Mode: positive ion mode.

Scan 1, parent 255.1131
strong (>30%): 138.0541 [C7H8NO2+]
medium (5-30%): 100.9703 110.0603 [C6H8NO+] 144.0440 [C9H6NO+] 170.0898 201.8516
weak (<5%): 127.0507 [C5H7N2O2+] 137.0114 198.0643 202.8758
ID: Likely formula C15H14N2O2 ([M+H]+, ion C15H15N2O2+). Likely class: Indoles and derivatives. A better scan would help confirm this. Retention time: 200 s.
Candidates for C15H14N2O2 [M+H]+, with the chance of each: 7% O=C1NCCC=C1CC(=O)c1c[nH]c2ccccc12; 3% Cn1cc(O)c(=O)cc1Cn1cc2ccccc2c1 (in silico); 90% none of these

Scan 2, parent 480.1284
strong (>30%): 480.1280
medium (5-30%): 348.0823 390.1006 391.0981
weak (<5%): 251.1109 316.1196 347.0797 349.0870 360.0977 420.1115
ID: Best ion formula, uncertain: C25H22NO9+. A better scan would help confirm this. Retention time: 210 s.

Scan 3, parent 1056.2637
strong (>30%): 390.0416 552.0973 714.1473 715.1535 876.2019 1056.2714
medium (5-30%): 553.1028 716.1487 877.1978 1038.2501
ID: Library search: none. Formula: undetermined. Neutral losses: H2O to 1038.2501, C6H12O6 to 876.2019. Retention time: 215 s.

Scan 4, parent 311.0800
strong (>30%): 108.0442 [C6H6NO+] 156.0762 [C6H10N3O2+ (*Nc1cc(OC)nc(OC)n1)]
medium (5-30%): 92.0496 [C6H6N+ (*c1ccc(N)cc1)] 141.0519 154.0605 [C6H8N3O2+ (*Nc1cc(OC)nc(OC)n1)] 156.0108 [C6H6NO2S+ (*S(=O)(=O)c1ccc(N)cc1)] 157.0784 173.0580 [C9H7N3O+•] 245.1020 [C12H13N4O2+ loss of H2O2S] 311.0805 [C12H15N4O4S+ (precursor)]
ID: [M+H]+ of C12H14N4O4S, probably Sulfadimethoxine, COc1cc(NS(=O)(=O)c2ccc(N)cc2)nc(OC)n1. Likely class: Benzene and substituted derivatives. Retention time: 229 s.
Candidates for C12H14N4O4S [M+H]+, with the chance of each: 78% Sulfadimethoxine, COc1cc(NS(=O)(=O)c2ccc(N)cc2)nc(OC)n1; 9% sulphamoprine, COc1cc(OC)nc(NS(=O)(=O)c2ccc(N)cc2)n1; 5% Sulfadoxine, COc1ncnc(NS(=O)(=O)c2ccc(N)cc2)c1OC; 8% none of these

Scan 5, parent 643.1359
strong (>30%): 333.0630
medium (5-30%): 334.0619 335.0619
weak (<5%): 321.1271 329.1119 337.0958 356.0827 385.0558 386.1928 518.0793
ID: Best ion formula, uncertain: C24H28N8NaO8S2+. Retention time: 230 s.

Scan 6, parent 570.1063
strong (>30%): 390.0433 [C21H12NO5S+]
medium (5-30%): 348.0873 374.0647 [C21H12NO6+] 391.0459 392.0370 407.0484 408.0526 [C21H14NO6S+] 454.0979 553.1211 570.1053 [C27H24NO11S+ (precursor)]
ID: Best ion formula, uncertain: C27H24NO11S+. A better scan would help confirm this. Retention time: 235 s.

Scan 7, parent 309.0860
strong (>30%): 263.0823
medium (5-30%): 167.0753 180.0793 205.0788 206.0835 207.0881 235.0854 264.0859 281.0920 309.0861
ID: Composition C17H13N2O4+; not identified further. A better scan would help confirm this. Retention time: 244 s.

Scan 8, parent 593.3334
strong (>30%): 343.1656 344.1724 [C19H24N2O4+•] 593.3322 [C33H45N4O6+ (precursor)]
medium (5-30%): 345.1756 468.2508 [C31H34NO3+] 469.2559 470.2621
weak (<5%): 271.1445 346.1812
ID: Likely formula C33H44N4O6 ([M+H]+, ion C33H45N4O6+). Likely class: Tetrapyrroles and derivatives. Retention time: 247 s.
Candidates for C33H44N4O6 [M+H]+, with the chance of each: 16% CCC1=C(C)C(Cc2[nH]c(C=C3N=C(CC4NC(=O)C(C)C4CC)C(C)=C3CCC(=O)O)c(CCC(=O)O)c2C)NC1=O (in silico); 84% none of these

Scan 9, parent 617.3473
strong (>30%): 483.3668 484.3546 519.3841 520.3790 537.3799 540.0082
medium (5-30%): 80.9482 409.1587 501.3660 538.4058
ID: Best ion formula, uncertain: C30H53N2O9S+. A better scan would help confirm this. Much of the strong signal is not assigned to this ion. Retention time: 249 s.

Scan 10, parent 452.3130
strong (>30%): 110.0708 [C5H8N3+] 156.0757 [C6H10N3O2+] 406.3052 [C23H40N3O3+ loss of CH2O2] 452.3116 [C24H42N3O5+ (precursor)]
medium (5-30%): 288.2000 337.2509 [C22H31N3+•] 388.3028 398.3036 407.3078 408.3210 [C23H42N3O3+ loss of CO2]
ID: Likely formula C24H41N3O5 ([M+H]+, ion C24H42N3O5+). A better scan would help confirm this. Retention time: 257 s.
Candidates for C24H41N3O5 [M+H]+, with the chance of each: 17% O=C(O)CCCCCCCCCCCCCCCCC(=O)NC(Cc1cnc[nH]1)C(=O)O (in silico); 83% none of these

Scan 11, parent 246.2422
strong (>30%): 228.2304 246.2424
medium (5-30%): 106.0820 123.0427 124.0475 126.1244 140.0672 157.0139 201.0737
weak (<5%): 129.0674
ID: Composition C14H32NO2+; not identified further. Retention time: 269 s.

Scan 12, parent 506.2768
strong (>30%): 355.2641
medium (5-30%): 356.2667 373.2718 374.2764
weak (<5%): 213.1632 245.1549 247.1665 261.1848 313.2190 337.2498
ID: Composition C24H44NO8S+; not identified further. A better scan would help confirm this. Retention time: 275 s.

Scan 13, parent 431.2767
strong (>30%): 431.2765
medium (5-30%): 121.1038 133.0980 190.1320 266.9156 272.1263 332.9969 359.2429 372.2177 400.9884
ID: Best ion formula, uncertain: C26H39O5+. A better scan would help confirm this. Retention time: 290 s.

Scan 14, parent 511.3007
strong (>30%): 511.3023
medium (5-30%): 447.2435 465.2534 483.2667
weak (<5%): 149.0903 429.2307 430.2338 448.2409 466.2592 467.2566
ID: Best ion formula, uncertain: C29H44NaO6+. A better scan would help confirm this. Retention time: 300 s.

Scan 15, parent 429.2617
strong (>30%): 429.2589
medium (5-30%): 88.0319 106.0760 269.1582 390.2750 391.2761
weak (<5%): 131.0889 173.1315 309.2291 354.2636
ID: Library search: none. Formula: undetermined. By mass alone: 173.1315 C13H17+. Retention time: 309 s.

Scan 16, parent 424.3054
strong (>30%): 353.2451 371.2585 [C24H35O3+ loss of 2 H2O + NH3] 389.2679 [C24H37O4+ loss of H2O + NH3]
medium (5-30%): 147.1146 159.1160 [C12H15+] 171.1171 [C13H15+] 175.1128 197.1319 [C15H17+] 335.2350 [C24H31O+ loss of H11NO4] 390.2685
ID: Likely formula C24H38O5 ([M+NH4]+, ion C24H42NO5+). Likely class: Steroids and steroid derivatives. Retention time: 309 s.
Candidates for C24H38O5 [M+NH4]+, with the chance of each: 15% CC(CCC(=O)O)C1CCC2C3C(O)C(=O)C4CC(O)CCC4(C)C3CCC12C; 4% CC(CCC(=O)O)C1CCC2C3OC(=O)CC4CC(O)CCC4(C)C3CCC12C; 4% 2beta,3beta-Dihydroxy-6-oxo-5alpha-cholan-24-oic Acid, CC(CCC(=O)O)C1CCC2C3CC(=O)C4CC(O)C(O)CC4(C)C3CCC12C; 77% none of these

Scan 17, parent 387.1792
strong (>30%): 105.0693 [C8H9+]
medium (5-30%): 91.0571 93.0716 103.0524 121.0649 [C8H9O+]
weak (<5%): 104.0568 119.0476 129.0557 147.0784 220.8964
ID: Likely formula C22H26O6 ([M+H]+, ion C22H27O6+). A better scan would help confirm this. Retention time: 315 s.
Candidates for C22H26O6 [M+H]+, with the chance of each: 27% Cc1ccc(C2OC3COC(c4ccc(C)cc4)OC3C(C(O)CO)O2)cc1; 6% Cc1cccc(C2OC3COC(c4cccc(C)c4)OC3C(C(O)CO)O2)c1; 4% Cc1ccc(C2OC3COC(c4ccccc4C)OC3C(C(O)CO)O2)cc1; 3% Cc1ccccc1C1OC2COC(c3ccccc3C)OC2C(C(O)CO)O1; 60% none of these

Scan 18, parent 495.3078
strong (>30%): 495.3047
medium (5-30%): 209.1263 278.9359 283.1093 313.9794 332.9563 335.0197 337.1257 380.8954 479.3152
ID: Best ion formula, uncertain: C29H44NaO5+. This ion alone may not settle the call. Retention time: 334 s.

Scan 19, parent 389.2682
strong (>30%): 145.1010 [C11H13+] 147.1170 [C11H15+] 199.1468 [C15H19+] 325.2518 [C23H33O+ loss of CH2O2 + H2O]
medium (5-30%): 197.1328 [C15H17+] 213.1629 [C16H21+] 307.2403 [C23H31+ loss of CH6O4] 326.2534 335.2379 353.2458 [C24H33O2+ loss of 2 H2O]
ID: [M+H]+ of C24H36O4; best candidate, uncertain: 3,12-Diketocholanic acid, CC(CCC(=O)O)C1CCC2C3CCC4CC(=O)CCC4(C)C3CC(=O)C12C. Likely class: Steroids and steroid derivatives. Retention time: 341 s.
Candidates for C24H36O4 [M+H]+, with the chance of each: 69% 3,12-Diketocholanic acid, CC(CCC(=O)O)C1CCC2C3CCC4CC(=O)CCC4(C)C3CC(=O)C12C; 3% 7,12-Dioxo-5beta-cholan-24-oic acid, CC(CCC(=O)O)C1CCC2C3C(=O)CC4CCCCC4(C)C3CC(=O)C12C; 28% none of these

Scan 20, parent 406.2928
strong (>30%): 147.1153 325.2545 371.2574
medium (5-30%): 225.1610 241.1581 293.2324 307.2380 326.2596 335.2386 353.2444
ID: Best ion formula, uncertain: C24H40NO4+. A better scan would help confirm this. Retention time: 342 s.

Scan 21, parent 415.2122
strong (>30%): 119.0843 [C9H11+]
medium (5-30%): 95.0859 [C7H11+] 107.0853 [C8H11+] 120.0920 133.0664 135.0815 189.1635 [C14H21+] 192.1018 223.0899 359.2253
ID: Composition C24H31O6+; not identified further. A better scan would help confirm this. Retention time: 344 s.

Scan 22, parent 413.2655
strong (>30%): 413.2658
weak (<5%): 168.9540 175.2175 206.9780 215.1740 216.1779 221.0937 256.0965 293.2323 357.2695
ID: Best ion formula, uncertain: C24H38NaO4+. A better scan would help confirm this. Retention time: 358 s.

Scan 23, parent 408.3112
strong (>30%): 337.2518 [C24H33O+ loss of H9NO3] 355.2615 [C24H35O2+ loss of 2 H2O + NH3]
medium (5-30%): 211.1503 213.1646 247.1710 267.2093 319.2413 [C24H31+ loss of H11NO4] 338.2543 356.2625 373.2728 [C24H37O3+ loss of H2O + NH3]
ID: Tentatively 7alpha-hydroxy-3-oxo-5beta-cholan-24-oate, CC(CCC(=O)O)C1CCC2C3C(O)CC4CC(=O)CCC4(C)C3CCC12C or a related isomer (C24H38O4, [M+NH4]+). Likely class: Steroids and steroid derivatives. A better scan would help confirm this. Retention time: 359 s.
Candidates for C24H38O4 [M+NH4]+, with the chance of each: 30% Apocholic acid, CC(CCC(=O)O)C1CCC2=C3CCC4CC(O)CCC4(C)C3CC(O)C21C; 10% 7alpha-hydroxy-3-oxo-5beta-cholan-24-oate, CC(CCC(=O)O)C1CCC2C3C(O)CC4CC(=O)CCC4(C)C3CCC12C; 60% none of these

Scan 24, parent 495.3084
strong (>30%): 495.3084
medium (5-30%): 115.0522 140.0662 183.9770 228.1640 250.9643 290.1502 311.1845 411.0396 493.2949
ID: Best ion formula, uncertain: C29H44NaO5+. This ion alone may not settle the call. Retention time: 381 s.

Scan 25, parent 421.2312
strong (>30%): 146.9807 [C2H5NaO4P+] 221.0550 [C6H15NaO5P+] 321.1427 [C12H27NaO6P+] 421.2307 [C18H39NaO7P+ (precursor)]
medium (5-30%): 141.0882 [C6H14NaO2+] 203.0425 222.0572 296.8678 322.1461 377.1789
ID: [M+Na]+ of C18H39O7P; best candidate, uncertain: Tri(butoxyethyl)phosphate, CCCCOCCOP(=O)(OCCOCCCC)OCCOCCCC. Likely class: Organic phosphoric acids and derivatives. A better scan would help confirm this. Retention time: 400 s.
Candidates for C18H39O7P [M+Na]+, with the chance of each: 63% Tri(butoxyethyl)phosphate, CCCCOCCOP(=O)(OCCOCCCC)OCCOCCCC; 37% none of these

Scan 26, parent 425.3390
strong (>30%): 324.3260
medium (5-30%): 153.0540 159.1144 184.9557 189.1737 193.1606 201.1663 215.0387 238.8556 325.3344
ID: Best ion formula, uncertain: C29H45O2+. A better scan would help confirm this. Much of the strong signal is not assigned to this ion. Retention time: 429 s.

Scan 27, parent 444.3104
strong (>30%): 136.0756 [C8H10NO+] 165.0530
medium (5-30%): 97.0613 119.0566 121.0452 123.0422 137.0825 146.1028 147.0438 [C9H7O2+] 182.0826
ID: Probably FA 18:2 amide of tyrosine, C27H41NO4, as [M+H]+. A better scan would help confirm this. Retention time: 433 s.

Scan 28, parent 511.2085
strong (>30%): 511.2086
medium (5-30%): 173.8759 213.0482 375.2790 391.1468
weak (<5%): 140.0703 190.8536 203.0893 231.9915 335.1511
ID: Best ion formula, uncertain: C30H32NaO6+. This ion alone may not settle the call. Retention time: 452 s.

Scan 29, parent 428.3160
strong (>30%): 120.0801 [C8H10N+] 166.0854 [C9H12NO2+]
medium (5-30%): 93.0725 103.0550 121.0824 131.0524 167.0923 215.1472 325.3323 337.2093
ID: Likely formula C27H41NO3 ([M+H]+, ion C27H42NO3+). Likely class: Carboxylic acids and derivatives. A better scan would help confirm this. Retention time: 475 s.

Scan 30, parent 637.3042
strong (>30%): 337.0247 [C18H10O5P+] 393.0877 525.1791 [C25H35O8P2+] 581.2426 [C29H43O8P2+ loss of C4H8]
medium (5-30%): 147.1168 [C11H15+] 394.0820 469.1172 [C21H27O8P2+] 526.1849 582.2477 637.3013 [C33H51O8P2+ (precursor)]
ID: Best ion formula, uncertain: C33H51O8P2+. Retention time: 486 s.
Candidates for C33H50O8P2 [M+H]+, with the chance of each: 47% CC(C)(C)c1ccc(OP2(=O)OCC3(CO2)COP(=O)(Oc2ccc(C(C)(C)C)cc2C(C)(C)C)OC3)c(C(C)(C)C)c1; 53% none of these

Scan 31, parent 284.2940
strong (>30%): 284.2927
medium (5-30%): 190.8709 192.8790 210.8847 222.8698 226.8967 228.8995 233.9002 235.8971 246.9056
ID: Best ion formula, uncertain: C18H38NO+. Retention time: 505 s.

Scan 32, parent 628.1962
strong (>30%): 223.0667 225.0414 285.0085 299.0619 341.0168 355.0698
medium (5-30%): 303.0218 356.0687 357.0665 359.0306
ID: Likely siloxane background ion. Retention time: 528 s.

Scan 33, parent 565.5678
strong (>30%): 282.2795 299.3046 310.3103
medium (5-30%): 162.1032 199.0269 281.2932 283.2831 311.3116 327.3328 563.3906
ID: Composition C36H73N2O2+; not identified further. Retention time: 533 s.

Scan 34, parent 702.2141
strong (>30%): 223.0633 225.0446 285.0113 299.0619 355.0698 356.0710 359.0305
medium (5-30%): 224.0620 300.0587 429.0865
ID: Likely siloxane background ion. Retention time: 557 s.

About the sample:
Source: Mus musculus
Acquired on: impact
This injection: extract: methanol-water (1:1); material: caecum tissue; method: C18 RP-UHPLC, Bruker Maxis Impact, positive ESI; health: colorectal cancer
Project: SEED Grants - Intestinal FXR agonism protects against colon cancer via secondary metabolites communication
